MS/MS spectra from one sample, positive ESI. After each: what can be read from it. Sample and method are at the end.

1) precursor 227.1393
181.050=43;
157.061=999 <C6H9N2O3+ loss of C5H10>;
138.037=44;
135.116=47;
129.066=67 <C5H9N2O2+ loss of C6H10O>;
114.055=52 <C5H8NO2+ loss of C6H11NO>;
97.028=95 <C5H5O2+ loss of C6H14N2O>;
90.977=68;
86.097=85 <C5H12N+ loss of C6H7NO3>;
86.060=49 <C4H8NO+ loss of C7H11NO2>;
77.964=36
What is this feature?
Tentatively pentobarbital, CCCC(C)C1(CC)C(=O)NC(=O)NC1=O (C11H18N2O3, [M+H]+). Estimated probability 0.60. It comes off at 2.4 min.
Possible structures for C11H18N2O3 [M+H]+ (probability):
- pentobarbital, CCCC(C)C1(CC)C(=O)NC(=O)NC1=O, p=60%
- Amobarbital, CCC1(CCC(C)C)C(=O)N=C(O)NC1=O, p=14%
- 5-ethyl-5-pentan-3-yl-1,3-diazinane-2,4,6-trione, CCC(CC)C1(CC)C(=O)NC(=O)NC1=O, p=8%
- other, p=18%

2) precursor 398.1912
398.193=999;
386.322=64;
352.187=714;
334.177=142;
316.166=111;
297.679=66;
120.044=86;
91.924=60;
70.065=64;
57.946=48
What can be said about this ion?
Precursor loses CH2O2 to 352.187. Fragments with one fitting formula: 70.065 C4H8N+. Candidate ion formulas, none certain: C18H28N3O7+, score 0.24. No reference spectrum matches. It comes off at 2.2 min.

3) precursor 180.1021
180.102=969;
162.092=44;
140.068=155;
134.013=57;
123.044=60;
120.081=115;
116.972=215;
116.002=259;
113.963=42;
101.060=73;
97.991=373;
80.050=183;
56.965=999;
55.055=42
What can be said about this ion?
Tentative composition C10H14NO2+. Much of the strong signal is not assigned to this ion. It comes off at 2.4 min.

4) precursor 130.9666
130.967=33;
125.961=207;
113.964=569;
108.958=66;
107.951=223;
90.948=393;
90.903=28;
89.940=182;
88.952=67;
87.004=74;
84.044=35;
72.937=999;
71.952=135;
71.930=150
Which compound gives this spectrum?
Reads as inorganic or metal-containing ion. Estimated probability 0.80. It comes off at 2.3 min.

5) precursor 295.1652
295.164=999 <precursor>;
195.113=218 <C10H15N2O2+ loss of C5H8O2>;
162.041=96;
136.076=617 <C8H10NO+ loss of C7H13NO3>;
136.062=229;
116.122=47;
101.060=66 <C5H9O2+ loss of C10H14N2O2>;
88.124=43;
78.921=44;
69.960=45;
69.909=41;
55.055=41 <C4H7+>
What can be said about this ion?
Likely formula C15H22N2O4 ([M+H]+, ion C15H23N2O4+). This scan alone may not settle the call. Estimated probability 0.79. It comes off at 2.0 min.
Possible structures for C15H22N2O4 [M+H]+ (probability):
- H-Tyr-Ile-OH, CCC(C)C(NC(=O)C(N)Cc1ccc(O)cc1)C(=O)O, p=29%
- other, p=71%

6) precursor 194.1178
194.118=999 <precursor>;
136.048=21;
135.044=624 <C8H7O2+ loss of C3H9N>;
130.989=18;
112.979=14;
111.969=17;
107.049=19;
71.952=59;
58.066=194 <C3H8N+ loss of C8H8O2>
Identity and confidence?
Tentatively (4-carboxyphenyl)methyl-trimethylazanium, C[N+](C)(C)Cc1ccc(C(=O)O)cc1 (C11H16NO2, [M]+). Estimated probability 0.57. It comes off at 2.1 min.
Possible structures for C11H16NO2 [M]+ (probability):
- (4-carboxyphenyl)methyl-trimethylazanium, C[N+](C)(C)Cc1ccc(C(=O)O)cc1, p=57%
- (3-carboxyphenyl)methyl-trimethylazanium, C[N+](C)(C)Cc1cccc(C(=O)O)c1, p=6%
- other, p=37%

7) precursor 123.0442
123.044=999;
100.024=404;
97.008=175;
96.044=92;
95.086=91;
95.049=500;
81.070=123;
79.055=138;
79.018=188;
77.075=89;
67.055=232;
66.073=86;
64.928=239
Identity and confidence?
The ion is C7H7O2+. It comes off at 2.2 min.

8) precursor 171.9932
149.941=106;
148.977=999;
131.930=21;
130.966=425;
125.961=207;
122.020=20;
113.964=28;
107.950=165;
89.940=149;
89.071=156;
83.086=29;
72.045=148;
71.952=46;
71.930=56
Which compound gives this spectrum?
Reads as inorganic or metal-containing ion. Estimated probability 0.80. It comes off at 2.4 min.

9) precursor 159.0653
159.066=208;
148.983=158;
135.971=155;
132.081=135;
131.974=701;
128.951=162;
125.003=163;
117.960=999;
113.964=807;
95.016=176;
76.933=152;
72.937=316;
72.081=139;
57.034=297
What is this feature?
Tentative composition C7H11O4+. This scan alone may not settle the call. Much of the strong signal is not assigned to this ion. It comes off at 1.9 min.

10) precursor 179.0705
179.071=999 <precursor>;
161.060=118 <C10H9O2+ loss of H2O>;
155.975=34;
151.075=68 <C9H11O2+ loss of CO>;
134.012=14;
133.064=16 <C9H9O+ loss of CH2O2>;
123.044=302 <C7H7O2+ loss of C3H4O>;
121.065=20 <C8H9O+ loss of C2H2O2>;
119.049=67 <C8H7O+ loss of C2H4O2>;
116.002=40;
97.991=80;
94.065=13;
58.066=15;
56.965=163
Best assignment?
Likely formula C10H10O3 ([M+H]+, ion C10H11O3+). Estimated probability 0.76. It comes off at 2.2 min.
Possible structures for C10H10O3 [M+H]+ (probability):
- 5,6-dihydroxy-2-methyl-2,3-dihydroinden-1-one, CC1Cc2cc(O)c(O)cc2C1=O, p=9%
- Coniferyl aldehyde, COc1cc(C=CC=O)ccc1O, p=5%
- other, p=86%

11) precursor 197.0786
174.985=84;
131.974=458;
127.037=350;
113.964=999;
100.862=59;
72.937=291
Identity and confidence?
Tentative composition C8H14NaO4+. This scan alone may not settle the call. Much of the strong signal is not assigned to this ion. It comes off at 2.1 min.

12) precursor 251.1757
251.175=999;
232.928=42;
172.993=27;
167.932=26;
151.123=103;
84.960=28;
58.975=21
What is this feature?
The ion is C14H23N2O2+. This scan alone may not settle the call. It comes off at 2.0 min.

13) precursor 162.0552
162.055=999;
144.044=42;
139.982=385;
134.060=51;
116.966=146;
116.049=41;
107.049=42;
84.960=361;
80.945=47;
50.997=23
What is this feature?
Tentative composition C9H8NO2+. It comes off at 2.1 min.

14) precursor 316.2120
316.212=352 <precursor>;
158.044=173;
123.117=218 <C9H15+ loss of C7H15NO5>;
102.091=999 <C5H12NO+>;
81.070=48 <C6H9+>;
62.060=38
Best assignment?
Tentative composition C16H30NO5+. This scan alone may not settle the call. Estimated probability 0.88. It comes off at 2.0 min.
Possible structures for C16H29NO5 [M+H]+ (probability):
- COC(=O)CCC(=O)OCCN1C(C)(C)CC(O)CC1(C)C, p=14%
- C=C(CC(=O)OC)OOCCN1C(C)(C)CC(O)CC1(C)C, p=4%
- other, p=82%

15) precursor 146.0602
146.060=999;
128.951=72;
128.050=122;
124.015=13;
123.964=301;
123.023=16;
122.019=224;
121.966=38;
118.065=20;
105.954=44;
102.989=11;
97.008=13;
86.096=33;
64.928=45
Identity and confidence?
The ion is C9H8NO+. It comes off at 2.3 min.

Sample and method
Organism or sample type: Rattus
Acquired on: Q Exactive
Preparation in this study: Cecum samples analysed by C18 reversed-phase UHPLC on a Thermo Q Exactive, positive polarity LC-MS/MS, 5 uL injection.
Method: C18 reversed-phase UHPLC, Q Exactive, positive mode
Material: cecum
Data set: SEED - Rat Cecum
Repository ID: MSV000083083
